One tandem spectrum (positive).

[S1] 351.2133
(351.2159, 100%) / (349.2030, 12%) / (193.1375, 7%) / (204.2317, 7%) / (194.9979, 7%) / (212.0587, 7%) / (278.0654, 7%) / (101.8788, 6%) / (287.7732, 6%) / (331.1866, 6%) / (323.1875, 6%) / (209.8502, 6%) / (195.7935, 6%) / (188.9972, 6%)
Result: Ion formula probably C18H32NaO5+. This spectrum alone may not be enough to confirm it. Elutes at 240 s.

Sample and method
Sample origin: Homo sapiens
Acquired on: maXis
Study design: Skin swab samples were collected from 17 facial spots of one volunteer every day for 10 days to map the skin surface chemistry over time. Beauty products used by the subject were also analysed to relate skin molecules to product exposure.
Preparation in this study: Skin swabs extracted in 50% ethanol, analysed by LC-MS/MS on a Bruker maXis qTOF.
Material: facial skin swab
Time: day 1
Title: 3D molecular analysis of skin surface Time Course -man-Face. MS/MS Data
